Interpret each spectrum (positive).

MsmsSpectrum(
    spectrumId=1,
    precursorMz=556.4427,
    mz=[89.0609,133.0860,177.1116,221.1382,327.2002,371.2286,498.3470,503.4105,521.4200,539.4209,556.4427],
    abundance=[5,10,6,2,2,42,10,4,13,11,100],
    ann=["","C6H13O3+","C8H17O4+","C10H21O5+","C14H31O8+","C16H35O9+ (C12H27N lost)","","","","","C28H62NO9+ precursor"]
)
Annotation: Tentatively Octaethylene glycol monododecyl ether, CCCCCCCCCCCCOCCOCCOCCOCCOCCOCCOCCOCCO or a related isomer (C28H58O9, [M+NH4]+). Likely class: Organooxygen compounds. RT 1.5 min.
Possible structures for C28H58O9 [M+NH4]+ (probability): Octaethylene glycol monododecyl ether, CCCCCCCCCCCCOCCOCCOCCOCCOCCOCCOCCOCCO, p=60% | CCCCCCCCCCC(C)OCCOCCOCCOCCOCCOCCOCCOCCO (in silico), p=3% | other, p=37%

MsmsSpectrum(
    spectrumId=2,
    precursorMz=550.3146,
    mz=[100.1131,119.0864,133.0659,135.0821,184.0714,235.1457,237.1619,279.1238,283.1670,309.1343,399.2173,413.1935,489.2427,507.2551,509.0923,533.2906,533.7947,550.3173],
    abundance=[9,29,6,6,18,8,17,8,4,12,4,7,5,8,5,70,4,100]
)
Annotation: Precursor loses NH3 to 533.2906. Fragments with one fitting formula: 119.0864 C9H11+, 100.1131 C6H14N+. Formula candidates: C25H48N3O8S+ (78% of fragment height). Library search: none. RT 1.6 min.

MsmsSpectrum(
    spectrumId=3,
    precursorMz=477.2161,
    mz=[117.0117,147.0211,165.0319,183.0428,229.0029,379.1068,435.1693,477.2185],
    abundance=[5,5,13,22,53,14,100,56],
    ann=["","C5H8O3P+","C5H10O4P+","","C5H11O6P2+","C15H25O7P2+ (C7H14 lost)","C19H33O7P2+ (C3H6 lost)","C22H39O7P2+ precursor"]
)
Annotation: Best ion formula, uncertain: C22H39O7P2+. RT 1.7 min.

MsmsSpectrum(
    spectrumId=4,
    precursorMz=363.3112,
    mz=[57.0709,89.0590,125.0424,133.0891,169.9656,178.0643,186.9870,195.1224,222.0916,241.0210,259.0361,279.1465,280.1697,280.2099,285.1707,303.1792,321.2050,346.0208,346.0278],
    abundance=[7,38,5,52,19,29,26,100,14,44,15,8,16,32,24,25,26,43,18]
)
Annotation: Ion formula C20H43O5+; adduct and structure open. A better scan would help confirm this. RT 1.7 min.

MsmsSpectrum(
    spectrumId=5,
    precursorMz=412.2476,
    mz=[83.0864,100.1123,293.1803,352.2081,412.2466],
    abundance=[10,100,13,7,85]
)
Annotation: Fragments with one fitting formula: 100.1123 C6H14N+, 83.0864 C6H11+. No formula scored well. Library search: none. RT 1.7 min.

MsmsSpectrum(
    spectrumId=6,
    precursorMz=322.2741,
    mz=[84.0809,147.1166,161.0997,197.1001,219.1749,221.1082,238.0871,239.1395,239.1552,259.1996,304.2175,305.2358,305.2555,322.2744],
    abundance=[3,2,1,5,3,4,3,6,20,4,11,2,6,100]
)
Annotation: Best ion formula, uncertain: C20H36NO2+. RT 1.8 min.

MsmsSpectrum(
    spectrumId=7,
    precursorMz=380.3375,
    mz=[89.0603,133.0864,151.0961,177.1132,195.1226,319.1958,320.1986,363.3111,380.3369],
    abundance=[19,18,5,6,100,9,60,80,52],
    ann=["","","C6H15O4+","","C8H19O5+ (C12H27N lost)","","","C20H43O5+ (NH3 lost)","C20H46NO5+ precursor"]
)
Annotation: [M+NH4]+ of C20H42O5; probably 3,6,9,12-Tetraoxatetracosan-1-ol, CCCCCCCCCCCCOCCOCCOCCOCCO or a near isomer. Likely class: Organooxygen compounds. RT 1.8 min.
Possible structures for C20H42O5 [M+NH4]+ (probability): 3,6,9,12-Tetraoxatetracosan-1-ol, CCCCCCCCCCCCOCCOCCOCCOCCO, p=76% | 2-[2-[2-[2-(3-methylundecoxy)ethoxy]ethoxy]ethoxy]ethanol, CCCCCCCCC(C)CCOCCOCCOCCOCCO, p=4% | other, p=20%

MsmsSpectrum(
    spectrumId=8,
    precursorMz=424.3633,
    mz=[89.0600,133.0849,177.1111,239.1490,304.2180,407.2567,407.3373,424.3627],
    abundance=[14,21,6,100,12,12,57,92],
    ann=["","","","C10H23O6+ (C12H27N lost)","","","C22H47O6+ (NH3 lost)","C22H50NO6+ precursor"]
)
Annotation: [M+NH4]+ of C22H46O6; probably Laureth-5, CCCCCCCCCCCCOCCOCCOCCOCCOCCO or a near isomer. Likely class: Organooxygen compounds. A better scan would help confirm this. RT 1.8 min.
Possible structures for C22H46O6 [M+NH4]+ (probability): Laureth-5, CCCCCCCCCCCCOCCOCCOCCOCCOCCO, p=72% | CCCCCCCC(C)CCCOCCOCCOCCOCCOCCO, p=3% | CCCCCCCCCC(C)COCCOCCOCCOCCOCCO, p=3% | CCCCCCCCC(C)CCOCCOCCOCCOCCOCCO, p=3% | other, p=19%

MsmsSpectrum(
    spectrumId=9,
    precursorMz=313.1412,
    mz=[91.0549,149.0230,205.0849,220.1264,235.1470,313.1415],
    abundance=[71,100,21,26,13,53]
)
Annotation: Fragments with one fitting formula: 91.0549 C7H7+. Formula candidates: C17H22NaO4+ (68% of fragment height). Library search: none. RT 1.8 min.

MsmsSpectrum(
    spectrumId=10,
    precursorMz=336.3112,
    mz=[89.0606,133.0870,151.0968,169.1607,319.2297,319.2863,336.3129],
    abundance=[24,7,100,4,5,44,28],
    ann=["","","C6H15O4+ (C12H27N lost)","","","C18H39O4+ (NH3 lost)","C18H42NO4+ precursor"]
)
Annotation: [M+NH4]+ of C18H38O4; probably Triethylene Glycol Monododecyl Ether, CCCCCCCCCCCCOCCOCCOCCO or a near isomer. Likely class: Organooxygen compounds. RT 1.8 min.
Possible structures for C18H38O4 [M+NH4]+ (probability): Triethylene Glycol Monododecyl Ether, CCCCCCCCCCCCOCCOCCOCCO, p=80% | 2-[2-[2-(10-methylundecoxy)ethoxy]ethoxy]ethanol, CC(C)CCCCCCCCCOCCOCCOCCO, p=3% | other, p=17%

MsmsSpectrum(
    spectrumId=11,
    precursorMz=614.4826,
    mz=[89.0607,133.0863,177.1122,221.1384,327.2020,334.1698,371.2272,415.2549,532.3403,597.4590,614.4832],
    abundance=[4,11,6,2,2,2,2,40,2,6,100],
    ann=["C4H9O2+","C6H13O3+","C8H17O4+","C10H21O5+","C14H31O8+","","C16H35O9+","C18H39O10+ (C13H29N lost)","","C31H65O10+ (NH3 lost)","C31H68NO10+ precursor"]
)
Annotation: Ion C31H68NO10+, likely [M+NH4]+ of C31H64O10; structure open. RT 1.8 min.
Possible structures for C31H64O10 [M+NH4]+ (probability): CCCCCCCCCCCCCOCCOCCOCCOCCOCCOCCOCCOCCOCCO, p=5% | CCCCCCCC(CCCCC)OCCOCCOCCOCCOCCOCCOCCOCCOCCO, p=5% | CCCCCCCCCCCC(C)OCCOCCOCCOCCOCCOCCOCCOCCOCCO (in silico), p=3% | other, p=87%

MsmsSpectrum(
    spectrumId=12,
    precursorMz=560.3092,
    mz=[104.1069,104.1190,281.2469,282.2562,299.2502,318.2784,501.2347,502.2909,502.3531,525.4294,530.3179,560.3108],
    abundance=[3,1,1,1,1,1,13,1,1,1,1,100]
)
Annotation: Best ion formula, uncertain: C26H52KNO7P+. A better scan would help confirm this. RT 1.9 min.

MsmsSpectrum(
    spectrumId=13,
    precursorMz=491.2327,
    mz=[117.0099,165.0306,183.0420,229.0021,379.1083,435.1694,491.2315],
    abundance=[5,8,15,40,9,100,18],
    ann=["","C5H10O4P+","","C5H11O6P2+","C15H25O7P2+ (C8H16 lost)","C19H33O7P2+ (C4H8 lost)","C23H41O7P2+ precursor"]
)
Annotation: Best ion formula, uncertain: C23H41O7P2+. RT 1.9 min.

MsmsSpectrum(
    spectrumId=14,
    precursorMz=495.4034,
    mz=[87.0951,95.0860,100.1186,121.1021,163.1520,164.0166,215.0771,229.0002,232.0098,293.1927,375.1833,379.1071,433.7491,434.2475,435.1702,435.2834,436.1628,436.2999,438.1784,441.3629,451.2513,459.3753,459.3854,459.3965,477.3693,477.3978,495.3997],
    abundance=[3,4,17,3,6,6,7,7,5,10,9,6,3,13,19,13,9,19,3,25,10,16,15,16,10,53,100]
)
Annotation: Fragments with one fitting formula: 121.1021 C9H13+, 95.0860 C7H11+. No formula scored well. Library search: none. RT 1.9 min.

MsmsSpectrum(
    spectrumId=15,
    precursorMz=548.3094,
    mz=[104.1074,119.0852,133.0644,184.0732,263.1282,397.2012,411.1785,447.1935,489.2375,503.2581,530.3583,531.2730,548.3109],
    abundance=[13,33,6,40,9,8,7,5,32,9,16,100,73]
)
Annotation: Precursor loses C3H9N to 489.2375. Fragments with one fitting formula: 119.0852 C9H11+, 104.1074 C5H14NO+. No formula scored well. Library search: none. RT 1.9 min.

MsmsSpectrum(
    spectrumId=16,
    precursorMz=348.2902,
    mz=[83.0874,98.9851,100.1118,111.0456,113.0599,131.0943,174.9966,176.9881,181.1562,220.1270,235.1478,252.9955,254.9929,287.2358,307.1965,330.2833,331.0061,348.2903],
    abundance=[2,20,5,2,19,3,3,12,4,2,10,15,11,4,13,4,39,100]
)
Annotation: Ion formula C22H38NO2+; adduct and structure open. A better scan would help confirm this. Much of the strong signal is not assigned to this ion. RT 1.9 min.

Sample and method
Source: Homo sapiens
Clinical group: scleroderma, high risk, normal pulmonary pressures
Material: plasma
Treatment: rest
Method: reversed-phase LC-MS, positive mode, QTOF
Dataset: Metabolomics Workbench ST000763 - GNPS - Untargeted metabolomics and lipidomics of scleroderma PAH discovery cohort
